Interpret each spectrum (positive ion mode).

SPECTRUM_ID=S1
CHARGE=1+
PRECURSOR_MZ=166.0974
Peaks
59.0606	5.0 "C2H7N2+"
83.0239	2.5
83.0603	21.7 "C4H7N2+"
84.0443	5.0 "C4H6NO+"
85.0395	2.9
97.0760	2.2
107.0603	3.4
109.0759	3.4
122.0712	3.7
123.0915	3.2
124.0511	2.2
124.0868	100.0 "C6H10N3+"
125.0710	10.0 "C6H9N2O+"
125.0820	54.3
142.9668	2.7
148.0867	14.2 "C8H10N3+"
149.0706	6.2 "C8H9N2O+"
149.0821	5.2
150.1024	2.5
166.0970	60.3 "precursor"
$$$$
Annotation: C8H12N3O+; most likely C8H11N3O as [M+H]+. No structure assigned. Confidence 0.89. RT = 12.0 min.
Possible structures for C8H11N3O [M+H]+ (probability): N-(2,5-dimethylpyrimidin-4-yl)acetamide, CC(=O)Nc1nc(C)ncc1C (in silico) (9%) | CC(=O)Nc1cnc(C)nc1C (in silico) (4%) | CC(=O)Nc1nc(C)cnc1C (in silico) (4%) | something else (83%)

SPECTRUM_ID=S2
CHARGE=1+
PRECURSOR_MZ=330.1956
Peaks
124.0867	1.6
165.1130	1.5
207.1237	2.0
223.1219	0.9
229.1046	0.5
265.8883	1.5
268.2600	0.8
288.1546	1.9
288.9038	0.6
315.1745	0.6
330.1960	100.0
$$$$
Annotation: By mass alone: 165.1130 C8H13N4+, 124.0867 C6H10N3+. No formula scored well. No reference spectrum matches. RT = 12.0 min

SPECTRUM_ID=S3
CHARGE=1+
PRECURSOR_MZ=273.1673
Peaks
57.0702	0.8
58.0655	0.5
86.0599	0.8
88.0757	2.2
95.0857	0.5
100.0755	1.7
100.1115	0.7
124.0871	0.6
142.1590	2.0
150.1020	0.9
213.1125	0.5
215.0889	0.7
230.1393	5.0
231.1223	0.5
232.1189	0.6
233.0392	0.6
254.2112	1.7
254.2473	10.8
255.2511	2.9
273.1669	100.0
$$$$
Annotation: By mass alone: 150.1020 C8H12N3+, 142.1590 C9H20N+, 124.0871 C6H10N3+, 100.1115 C6H14N+, 100.0755 C5H10NO+, 88.0757 C4H10NO+, 86.0599 C4H8NO+, 57.0702 C4H9+. No formula scored well. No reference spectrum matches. RT = 12.0 min

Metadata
Source given for the study: built environment
MS platform: Q Exactive
Preparation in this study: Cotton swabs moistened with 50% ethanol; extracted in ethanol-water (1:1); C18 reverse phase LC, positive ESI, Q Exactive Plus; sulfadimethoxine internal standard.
Method: C18 positive ESI Q Exactive Plus
Setting: research building
Surface location: floor_by_exit
Extract: 50% ethanol
Material: cloth surface swab
Title: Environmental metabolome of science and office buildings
